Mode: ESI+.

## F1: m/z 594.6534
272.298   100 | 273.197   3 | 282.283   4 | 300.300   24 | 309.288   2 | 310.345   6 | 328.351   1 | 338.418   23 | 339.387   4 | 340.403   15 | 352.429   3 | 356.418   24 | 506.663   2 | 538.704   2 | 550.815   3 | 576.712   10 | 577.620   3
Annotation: Ion formula C40H84NO+; adduct and structure open. This scan alone may not settle the call. Much of the strong signal is not assigned to this ion. Eluted at 4379 s.

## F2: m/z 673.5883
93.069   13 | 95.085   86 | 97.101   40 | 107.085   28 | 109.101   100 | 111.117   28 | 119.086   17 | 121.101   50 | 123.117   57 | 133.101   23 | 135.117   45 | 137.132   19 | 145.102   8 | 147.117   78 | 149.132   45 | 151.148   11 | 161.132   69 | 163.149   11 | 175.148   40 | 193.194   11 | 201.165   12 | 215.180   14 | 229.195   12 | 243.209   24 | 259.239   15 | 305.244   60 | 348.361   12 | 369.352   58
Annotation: Probably CE 20:4, C47H76O2, as [M+H]+. Confidence 0.76. Eluted at 4384 s.
Fragment ions: 93.069 C7H9+ | 95.085 C7H11+ | 97.101 C7H13+ | 107.085 C8H11+ | 109.101 C8H13+ | 111.117 C8H15+ | 119.086 C9H11+ | 121.101 C9H13+ | 123.117 C9H15+ | 133.101 C10H13+ | 135.117 C10H15+ | 137.132 C10H17+ | 145.102 C11H13+ | 147.117 C11H15+ | 149.132 C11H17+ | 151.148 C11H19+ | 161.132 C12H17+ | 175.148 C13H19+ | 193.194 C14H25+ | 215.180 C16H23+ | 229.195 C17H25+ | 369.352 C27H45+

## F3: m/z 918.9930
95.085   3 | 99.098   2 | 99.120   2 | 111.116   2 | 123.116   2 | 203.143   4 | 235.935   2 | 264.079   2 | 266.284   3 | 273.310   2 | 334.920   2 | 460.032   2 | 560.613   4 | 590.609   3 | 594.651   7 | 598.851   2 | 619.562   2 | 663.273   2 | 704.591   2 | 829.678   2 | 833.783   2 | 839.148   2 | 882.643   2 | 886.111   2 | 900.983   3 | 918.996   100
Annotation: Neutral losses: H2O to 900.983. Low-mass fragments fit 123.116 C9H15+, 111.116 C8H15+, 95.085 C7H11+. Eluted at 4398 s.

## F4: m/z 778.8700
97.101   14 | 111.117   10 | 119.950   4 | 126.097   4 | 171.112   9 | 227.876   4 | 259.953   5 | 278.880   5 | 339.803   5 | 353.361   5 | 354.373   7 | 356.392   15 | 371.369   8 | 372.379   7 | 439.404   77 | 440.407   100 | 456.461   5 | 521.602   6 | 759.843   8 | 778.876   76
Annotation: Low-mass fragments fit 111.117 C8H15+, 97.101 C7H13+. Eluted at 4357 s.

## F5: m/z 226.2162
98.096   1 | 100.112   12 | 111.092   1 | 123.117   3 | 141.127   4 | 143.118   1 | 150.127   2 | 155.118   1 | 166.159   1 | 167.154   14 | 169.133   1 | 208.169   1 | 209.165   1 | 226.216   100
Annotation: Tentative composition C14H28NO+. The call may need more than this one scan. Confidence 0.84. Eluted at 4360 s.
Fragment ions: 100.112 C6H14N+ | 123.117 C9H15+ | 141.127 C9H17O+ | 166.159 C11H20N+ | 226.216 C14H28NO+ precursor

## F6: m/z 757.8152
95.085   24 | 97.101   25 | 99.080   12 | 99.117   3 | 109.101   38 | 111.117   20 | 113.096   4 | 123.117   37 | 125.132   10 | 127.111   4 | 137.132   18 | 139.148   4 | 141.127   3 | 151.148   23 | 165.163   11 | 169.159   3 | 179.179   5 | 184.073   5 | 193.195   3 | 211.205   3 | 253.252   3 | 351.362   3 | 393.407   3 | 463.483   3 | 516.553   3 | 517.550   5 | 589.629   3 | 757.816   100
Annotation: Ranked ion formulas (unconfirmed): C53H105O+ (score 0.70, explains 88%). Top candidate: [M+H]+ of C53H104O. If C53H105O+: peaks explained: 589.629 C41H81O+, 393.407 C27H53O+, 351.362 C24H47O+, 253.252 C17H33O+, 211.205 C14H27O+, 193.195 C14H25+, 179.179 C13H23+, 169.159 C11H21O+, 165.163 C12H21+, 151.148 C11H19+, 141.127 C9H17O+, 139.148 C10H19+, 137.132 C10H17+, 127.111 C8H15O+, 125.132 C9H17+, 123.117 C9H15+, 113.096 C7H13O+, 111.117 C8H15+, 109.101 C8H13+, 99.117 C7H15+, 99.080 C6H11O+, 97.101 C7H13+, 95.085 C7H11+. Eluted at 4358 s.

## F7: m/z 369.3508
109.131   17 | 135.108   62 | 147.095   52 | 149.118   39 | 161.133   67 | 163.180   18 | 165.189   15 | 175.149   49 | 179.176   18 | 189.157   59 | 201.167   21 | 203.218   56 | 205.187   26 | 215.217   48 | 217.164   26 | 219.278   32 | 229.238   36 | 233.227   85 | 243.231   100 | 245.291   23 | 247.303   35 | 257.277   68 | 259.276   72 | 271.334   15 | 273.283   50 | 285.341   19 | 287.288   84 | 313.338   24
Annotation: Ion formula C27H45+; adduct and structure open. This scan alone may not settle the call. Much of the strong signal is not assigned to this ion. Eluted at 4353 s.

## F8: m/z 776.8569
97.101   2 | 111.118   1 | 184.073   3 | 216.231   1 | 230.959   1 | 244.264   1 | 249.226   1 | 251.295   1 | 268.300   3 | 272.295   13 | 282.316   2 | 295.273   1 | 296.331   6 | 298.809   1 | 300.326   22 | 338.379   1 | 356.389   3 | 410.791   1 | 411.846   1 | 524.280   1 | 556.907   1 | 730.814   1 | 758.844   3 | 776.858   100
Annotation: Neutral losses: H2O to 758.844. Low-mass fragments fit 111.118 C8H15+, 97.101 C7H13+. Eluted at 4406 s.

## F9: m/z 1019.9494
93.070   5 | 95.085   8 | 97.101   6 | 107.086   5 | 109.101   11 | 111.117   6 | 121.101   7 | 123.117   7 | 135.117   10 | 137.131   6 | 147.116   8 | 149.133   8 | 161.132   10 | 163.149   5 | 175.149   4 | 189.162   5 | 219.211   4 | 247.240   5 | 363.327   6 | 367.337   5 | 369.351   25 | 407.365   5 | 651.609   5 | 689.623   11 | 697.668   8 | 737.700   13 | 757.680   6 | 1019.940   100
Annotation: Low-mass fragments fit 161.132 C12H17+, 149.133 C11H17+, 147.116 C11H15+, 137.131 C10H17+, 135.117 C10H15+, 123.117 C9H15+, 121.101 C9H13+, 111.117 C8H15+, 109.101 C8H13+, 107.086 C8H11+, 97.101 C7H13+, 95.085 C7H11+, 93.070 C7H9+. Eluted at 4380 s.

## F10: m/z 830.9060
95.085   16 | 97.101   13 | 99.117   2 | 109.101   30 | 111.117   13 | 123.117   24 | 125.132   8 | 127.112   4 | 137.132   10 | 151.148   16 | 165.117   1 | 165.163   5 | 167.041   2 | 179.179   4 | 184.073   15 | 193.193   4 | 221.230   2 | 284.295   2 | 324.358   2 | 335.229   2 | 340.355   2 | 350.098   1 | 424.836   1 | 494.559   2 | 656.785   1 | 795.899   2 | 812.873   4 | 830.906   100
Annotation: Low-mass fragments fit 165.163 C12H21+, 151.148 C11H19+, 137.132 C10H17+, 127.112 C8H15O+, 125.132 C9H17+, 123.117 C9H15+, 111.117 C8H15+, 109.101 C8H13+, 99.117 C7H15+, 97.101 C7H13+, 95.085 C7H11+. Eluted at 4391 s.

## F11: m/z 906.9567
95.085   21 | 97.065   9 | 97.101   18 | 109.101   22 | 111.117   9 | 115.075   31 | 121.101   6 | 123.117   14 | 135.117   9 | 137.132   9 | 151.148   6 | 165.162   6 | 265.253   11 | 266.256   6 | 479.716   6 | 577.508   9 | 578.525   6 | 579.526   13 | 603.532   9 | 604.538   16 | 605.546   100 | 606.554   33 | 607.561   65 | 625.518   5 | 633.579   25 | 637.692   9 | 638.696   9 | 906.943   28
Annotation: Low-mass fragments fit 151.148 C11H19+, 137.132 C10H17+, 135.117 C10H15+, 123.117 C9H15+, 121.101 C9H13+, 111.117 C8H15+, 109.101 C8H13+, 97.101 C7H13+, 95.085 C7H11+. Eluted at 4364 s.

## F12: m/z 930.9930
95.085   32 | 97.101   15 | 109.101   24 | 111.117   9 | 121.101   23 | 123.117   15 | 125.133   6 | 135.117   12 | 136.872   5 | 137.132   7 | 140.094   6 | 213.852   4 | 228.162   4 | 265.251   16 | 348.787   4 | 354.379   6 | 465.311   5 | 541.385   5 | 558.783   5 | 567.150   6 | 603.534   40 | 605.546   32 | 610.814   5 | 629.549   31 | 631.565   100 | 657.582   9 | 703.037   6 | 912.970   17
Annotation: Low-mass fragments fit 137.132 C10H17+, 135.117 C10H15+, 125.133 C9H17+, 123.117 C9H15+, 121.101 C9H13+, 111.117 C8H15+, 109.101 C8H13+, 97.101 C7H13+, 95.085 C7H11+. Eluted at 4407 s.

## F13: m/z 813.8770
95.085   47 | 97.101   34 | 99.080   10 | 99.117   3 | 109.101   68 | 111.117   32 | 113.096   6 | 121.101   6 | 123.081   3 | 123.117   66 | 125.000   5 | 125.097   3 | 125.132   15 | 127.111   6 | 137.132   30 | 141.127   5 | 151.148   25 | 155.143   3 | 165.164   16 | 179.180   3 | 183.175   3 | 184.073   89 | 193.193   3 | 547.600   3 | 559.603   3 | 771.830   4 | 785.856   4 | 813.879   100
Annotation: Low-mass fragments fit 165.164 C12H21+, 151.148 C11H19+, 137.132 C10H17+, 125.132 C9H17+, 123.117 C9H15+, 121.101 C9H13+, 111.117 C8H15+, 109.101 C8H13+, 97.101 C7H13+, 95.085 C7H11+. Eluted at 4399 s.

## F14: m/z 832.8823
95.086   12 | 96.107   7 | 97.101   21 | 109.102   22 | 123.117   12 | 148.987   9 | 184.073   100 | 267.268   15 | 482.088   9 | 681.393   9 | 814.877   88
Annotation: Low-mass fragments fit 123.117 C9H15+, 109.102 C8H13+, 97.101 C7H13+, 95.086 C7H11+. Eluted at 4361 s.

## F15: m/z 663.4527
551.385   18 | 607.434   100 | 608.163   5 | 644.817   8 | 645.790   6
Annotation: Ion formula C42H64O4P+; adduct and structure open. This scan alone may not settle the call. Eluted at 4404 s.

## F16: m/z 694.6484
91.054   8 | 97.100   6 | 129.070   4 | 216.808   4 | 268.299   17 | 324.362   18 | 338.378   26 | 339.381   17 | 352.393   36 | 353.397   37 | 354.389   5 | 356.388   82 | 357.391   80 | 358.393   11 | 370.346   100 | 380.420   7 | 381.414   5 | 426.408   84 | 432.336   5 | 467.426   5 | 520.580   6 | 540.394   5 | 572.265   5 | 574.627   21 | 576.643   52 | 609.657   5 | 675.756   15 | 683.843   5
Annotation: Tentative composition C47H84NO2+. Confidence 0.69. Eluted at 4373 s.
Fragment ions: 91.054 C7H7+ | 97.100 C7H13+ | 129.070 C10H9+ | 268.299 C18H38N+ | 324.362 C22H46N+ | 338.378 C23H48N+ | 352.393 C24H50N+ | 356.388 C23H50NO+ | 370.346 C26H44N+ | 426.408 C30H52N+ | 467.426 C33H55O+ | 520.580 C36H74N+ | 574.627 C40H80N+

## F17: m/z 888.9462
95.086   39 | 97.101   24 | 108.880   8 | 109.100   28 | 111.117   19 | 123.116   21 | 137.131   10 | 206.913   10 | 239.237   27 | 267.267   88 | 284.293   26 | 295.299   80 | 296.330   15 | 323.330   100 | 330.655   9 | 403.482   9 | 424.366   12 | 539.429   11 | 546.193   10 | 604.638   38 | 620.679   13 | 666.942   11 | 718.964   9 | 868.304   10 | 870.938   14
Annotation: Neutral losses: H2O to 870.938. Low-mass fragments fit 123.116 C9H15+, 111.117 C8H15+, 109.100 C8H13+, 97.101 C7H13+, 95.086 C7H11+. Eluted at 4389 s.

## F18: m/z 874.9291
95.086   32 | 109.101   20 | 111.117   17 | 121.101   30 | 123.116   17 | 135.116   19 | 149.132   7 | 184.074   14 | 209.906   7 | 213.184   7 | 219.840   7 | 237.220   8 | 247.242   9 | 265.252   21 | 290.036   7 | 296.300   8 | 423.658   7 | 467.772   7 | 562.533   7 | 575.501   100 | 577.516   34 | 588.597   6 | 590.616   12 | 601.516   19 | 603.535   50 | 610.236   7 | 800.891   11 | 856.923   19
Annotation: Low-mass fragments fit 149.132 C11H17+, 135.116 C10H15+, 123.116 C9H15+, 121.101 C9H13+, 111.117 C8H15+, 109.101 C8H13+, 95.086 C7H11+. Eluted at 4370 s.

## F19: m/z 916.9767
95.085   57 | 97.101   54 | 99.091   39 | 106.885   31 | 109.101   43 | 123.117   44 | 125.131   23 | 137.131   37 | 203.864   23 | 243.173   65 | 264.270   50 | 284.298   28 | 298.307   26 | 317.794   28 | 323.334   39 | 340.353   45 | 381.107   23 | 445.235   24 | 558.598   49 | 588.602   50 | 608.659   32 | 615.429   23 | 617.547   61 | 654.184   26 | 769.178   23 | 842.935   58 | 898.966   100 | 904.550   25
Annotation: Tentative composition C62H126NO2+. Eluted at 4405 s.

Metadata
Sample origin: Homo sapiens
Mass spectrometer: LTQ Orbitrap Velos
Extract: MPLEx chloroform/methanol, lipid phase
Method: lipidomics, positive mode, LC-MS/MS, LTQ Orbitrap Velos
Time: 48 h
Treatment: mock infection
Material: primary human airway epithelial cells
Project: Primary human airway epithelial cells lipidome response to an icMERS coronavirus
